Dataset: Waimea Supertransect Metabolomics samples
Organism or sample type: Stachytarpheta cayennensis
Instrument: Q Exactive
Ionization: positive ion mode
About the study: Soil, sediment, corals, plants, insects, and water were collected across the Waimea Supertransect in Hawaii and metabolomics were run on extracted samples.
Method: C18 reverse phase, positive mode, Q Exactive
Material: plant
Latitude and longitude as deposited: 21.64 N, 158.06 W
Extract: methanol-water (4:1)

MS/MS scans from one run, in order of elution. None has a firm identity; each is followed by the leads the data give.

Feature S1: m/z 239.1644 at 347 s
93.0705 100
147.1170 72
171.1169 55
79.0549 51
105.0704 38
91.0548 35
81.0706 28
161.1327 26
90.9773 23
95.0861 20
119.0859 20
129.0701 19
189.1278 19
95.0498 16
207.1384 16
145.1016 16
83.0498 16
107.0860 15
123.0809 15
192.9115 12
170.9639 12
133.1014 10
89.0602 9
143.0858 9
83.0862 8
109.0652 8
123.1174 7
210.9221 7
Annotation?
C14H23O3+; most likely C14H22O3 as [M+H]+. No structure assigned. Estimated probability 0.74.
Peak formulas, by exact mass: 79.0549 C6H7+; 81.0706 C6H9+; 83.0498 C5H7O+; 83.0862 C6H11+; 91.0548 C7H7+; 93.0705 C7H9+; 95.0498 C6H7O+; 95.0861 C7H11+; 105.0704 C8H9+; 107.0860 C8H11+; 109.0652 C7H9O+; 119.0859 C9H11+; 123.0809 C8H11O+; 123.1174 C9H15+; 129.0701 C10H9+; 133.1014 C10H13+; 143.0858 C11H11+; 145.1016 C11H13+; 147.1170 C11H15+; 161.1327 C12H17+; 171.1169 C13H15+; 189.1278 C13H17O+; 207.1384 C13H19O2+

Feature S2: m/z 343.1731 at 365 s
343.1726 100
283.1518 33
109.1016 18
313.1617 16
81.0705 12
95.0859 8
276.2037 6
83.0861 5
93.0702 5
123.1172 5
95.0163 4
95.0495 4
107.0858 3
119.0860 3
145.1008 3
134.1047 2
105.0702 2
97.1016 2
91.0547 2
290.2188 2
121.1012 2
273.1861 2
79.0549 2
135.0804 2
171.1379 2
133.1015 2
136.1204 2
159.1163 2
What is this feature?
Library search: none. No formula scored well. Neutral losses: C2H4O2 to 283.1518. Low-mass fragments fit 135.0804 C9H11O+, 133.1015 C10H13+, 123.1172 C9H15+, 121.1012 C9H13+, 119.0860 C9H11+, 109.1016 C8H13+, 107.0858 C8H11+, 105.0702 C8H9+, 97.1016 C7H13+, 95.0859 C7H11+, 95.0495 C6H7O+, 93.0702 C7H9+, 91.0547 C7H7+, 83.0861 C6H11+, 81.0705 C6H9+, 79.0549 C6H7+.

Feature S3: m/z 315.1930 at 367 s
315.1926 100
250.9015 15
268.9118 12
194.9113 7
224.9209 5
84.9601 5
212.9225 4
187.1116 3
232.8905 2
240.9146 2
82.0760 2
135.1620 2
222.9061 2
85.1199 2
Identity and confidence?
Composition C18H28NaO3+; not identified further. This ion alone may not settle the call.

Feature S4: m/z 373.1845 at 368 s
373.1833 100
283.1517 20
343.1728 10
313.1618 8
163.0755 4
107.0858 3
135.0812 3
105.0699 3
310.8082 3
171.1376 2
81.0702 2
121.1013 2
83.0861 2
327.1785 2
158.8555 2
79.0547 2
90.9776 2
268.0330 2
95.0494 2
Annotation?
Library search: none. No formula scored well. Low-mass fragments fit 135.0812 C9H11O+, 121.1013 C9H13+, 107.0858 C8H11+, 105.0699 C8H9+, 95.0494 C6H7O+, 83.0861 C6H11+, 81.0702 C6H9+, 79.0547 C6H7+.

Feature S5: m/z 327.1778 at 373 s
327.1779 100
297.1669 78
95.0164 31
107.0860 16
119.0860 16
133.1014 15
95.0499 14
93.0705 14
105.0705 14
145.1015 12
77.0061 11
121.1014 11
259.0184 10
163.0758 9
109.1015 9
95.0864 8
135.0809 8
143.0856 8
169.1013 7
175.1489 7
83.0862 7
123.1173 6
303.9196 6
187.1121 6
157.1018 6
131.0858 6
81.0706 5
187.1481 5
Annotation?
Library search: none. No formula scored well. Neutral losses: CH2O to 297.1669. Low-mass fragments fit 169.1013 C13H13+, 157.1018 C12H13+, 145.1015 C11H13+, 143.0856 C11H11+, 135.0809 C9H11O+, 133.1014 C10H13+, 131.0858 C10H11+, 123.1173 C9H15+, 121.1014 C9H13+, 119.0860 C9H11+, 109.1015 C8H13+, 107.0860 C8H11+, 105.0705 C8H9+, 95.0499 C6H7O+, 93.0705 C7H9+, 83.0862 C6H11+, 81.0706 C6H9+.

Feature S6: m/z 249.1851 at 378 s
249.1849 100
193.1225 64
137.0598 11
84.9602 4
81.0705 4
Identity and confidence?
Likely 3',5'-Bis(tert-butyl)-4'-hydroxyacetophenone, CC(=O)c1cc(C(C)(C)C)c(O)c(C(C)(C)C)c1 (C16H24O2, [M+H]+). Estimated probability 0.79.
Chance of each structure for C16H24O2 [M+H]+: 79% 3',5'-Bis(tert-butyl)-4'-hydroxyacetophenone, CC(=O)c1cc(C(C)(C)C)c(O)c(C(C)(C)C)c1; 5% 1-(3,5-dibutyl-4-hydroxyphenyl)ethanone, CCCCc1cc(C(C)=O)cc(CCCC)c1O; 16% something else
Peak formulas, by exact mass: 81.0705 C6H9+; 137.0598 C8H9O2+; 193.1225 C12H17O2+ from *c1cc(C(C)=O)cc(C(C)(C)C)c1O; 249.1849 C16H25O2+ (precursor)

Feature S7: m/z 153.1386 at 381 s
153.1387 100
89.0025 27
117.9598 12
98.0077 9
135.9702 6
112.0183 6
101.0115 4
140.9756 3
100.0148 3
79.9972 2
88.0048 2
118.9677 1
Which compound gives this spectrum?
Composition C9H17N2+; not identified further. This ion alone may not settle the call.

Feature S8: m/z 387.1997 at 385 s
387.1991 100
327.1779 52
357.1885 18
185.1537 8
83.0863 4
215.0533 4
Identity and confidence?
Tentative composition C17H32NaO8+. Estimated probability 0.70.
Peak formulas, by exact mass: 83.0863 C6H11+; 185.1537 C11H21O2+; 215.0533 C7H12NaO6+; 327.1779 C15H28NaO6+; 357.1885 C16H30NaO7+; 387.1991 C17H32NaO8+ (precursor)

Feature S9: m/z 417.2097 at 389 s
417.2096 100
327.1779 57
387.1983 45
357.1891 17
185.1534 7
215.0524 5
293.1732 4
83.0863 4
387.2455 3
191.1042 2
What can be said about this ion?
C18H34NaO9+; most likely C18H34O9 as [M+Na]+. No structure assigned. This ion alone may not settle the call. Estimated probability 0.89.
Peak formulas, by exact mass: 83.0863 C6H11+; 185.1534 C11H21O2+; 191.1042 C10H16NaO2+; 215.0524 C7H12NaO6+; 293.1732 C15H26NaO4+; 327.1779 C15H28NaO6+; 357.1891 C16H30NaO7+; 417.2096 C18H34NaO9+ (precursor)

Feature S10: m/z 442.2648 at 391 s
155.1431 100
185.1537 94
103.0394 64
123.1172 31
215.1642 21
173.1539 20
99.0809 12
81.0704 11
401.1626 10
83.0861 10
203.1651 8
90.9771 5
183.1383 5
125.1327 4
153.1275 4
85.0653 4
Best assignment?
C19H40NO10+; most likely C19H36O10 as [M+NH4]+. No structure assigned. Estimated probability 0.86.
Peak formulas, by exact mass: 81.0704 C6H9+; 83.0861 C6H11+; 85.0653 C5H9O+; 99.0809 C6H11O+; 103.0394 C4H7O3+; 123.1172 C9H15+; 125.1327 C9H17+; 153.1275 C10H17O+; 155.1431 C10H19O+; 173.1539 C10H21O2+; 183.1383 C11H19O2+; 185.1537 C11H21O2+; 203.1651 C11H23O3+; 215.1642 C12H23O3+

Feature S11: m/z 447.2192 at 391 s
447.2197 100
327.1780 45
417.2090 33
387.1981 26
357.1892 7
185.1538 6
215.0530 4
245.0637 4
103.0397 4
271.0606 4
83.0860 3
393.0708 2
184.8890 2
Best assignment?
Tentative composition C19H36NaO10+. This ion alone may not settle the call.

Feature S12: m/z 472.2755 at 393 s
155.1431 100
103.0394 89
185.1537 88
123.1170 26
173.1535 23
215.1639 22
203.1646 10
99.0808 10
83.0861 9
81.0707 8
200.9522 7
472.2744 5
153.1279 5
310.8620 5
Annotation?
C20H42NO11+; most likely C20H38O11 as [M+NH4]+. No structure assigned. Estimated probability 0.86.
Peak formulas, by exact mass: 81.0707 C6H9+; 83.0861 C6H11+; 99.0808 C6H11O+; 103.0394 C4H7O3+; 123.1170 C9H15+; 153.1279 C10H17O+; 155.1431 C10H19O+; 173.1535 C10H21O2+; 185.1537 C11H21O2+; 200.9522 C2HO11+; 203.1646 C11H23O3+; 215.1639 C12H23O3+; 472.2744 C20H42NO11+ (precursor)

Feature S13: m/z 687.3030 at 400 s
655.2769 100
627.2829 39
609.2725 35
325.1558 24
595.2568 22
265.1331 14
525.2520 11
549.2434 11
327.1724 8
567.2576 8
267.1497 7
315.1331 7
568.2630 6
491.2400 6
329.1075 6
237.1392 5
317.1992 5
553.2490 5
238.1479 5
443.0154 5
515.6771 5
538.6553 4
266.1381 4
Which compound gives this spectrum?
C37H43N4O9+; most likely C37H42N4O9 as [M+H]+. No structure assigned. Likely class: Tetrapyrroles and derivatives. Estimated probability 0.79.
Peak formulas, by exact mass: 237.1392 C16H17N2+; 267.1497 C17H19N2O+; 325.1558 C19H21N2O3+; 329.1075 C24H13N2+; 491.2400 C25H35N2O8+; 525.2520 C31H33N4O4+; 595.2568 C34H35N4O6+; 609.2725 C35H37N4O6+; 627.2829 C35H39N4O7+; 655.2769 C36H39N4O8+

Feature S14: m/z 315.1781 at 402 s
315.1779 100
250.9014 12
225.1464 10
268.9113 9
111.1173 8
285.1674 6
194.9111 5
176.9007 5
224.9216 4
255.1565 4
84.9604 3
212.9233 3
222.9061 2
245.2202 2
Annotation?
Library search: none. No formula scored well. Neutral losses: CH2O to 285.1674, C2H4O2 to 255.1565. Low-mass fragments fit 111.1173 C8H15+.

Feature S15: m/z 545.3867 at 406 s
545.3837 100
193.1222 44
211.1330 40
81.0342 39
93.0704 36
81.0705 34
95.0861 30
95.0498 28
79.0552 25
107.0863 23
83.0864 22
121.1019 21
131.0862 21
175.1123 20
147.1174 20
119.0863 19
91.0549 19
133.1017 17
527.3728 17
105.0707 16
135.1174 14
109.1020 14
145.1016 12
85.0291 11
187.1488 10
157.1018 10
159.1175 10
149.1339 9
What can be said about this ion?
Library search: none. Formula candidates: C30H57O6S+ (score 0.61, explains 82%). Top candidate: [M+H]+ of C30H56O6S. If C30H57O6S+: peaks explained: 211.1330 C12H19O3+, 193.1222 C12H17O2+, 187.1488 C14H19+, 175.1123 C12H15O+, 159.1175 C12H15+, 157.1018 C12H13+, 147.1174 C11H15+, 145.1016 C11H13+, 135.1174 C10H15+, 133.1017 C10H13+, 131.0862 C10H11+, 121.1019 C9H13+, 119.0863 C9H11+, 109.1020 C8H13+, 107.0863 C8H11+, 105.0707 C8H9+, 95.0861 C7H11+, 95.0498 C6H7O+, 93.0704 C7H9+, 91.0549 C7H7+, 85.0291 C4H5O2+, 83.0864 C6H11+, 81.0705 C6H9+, 81.0342 C5H5O+, 79.0552 C6H7+.
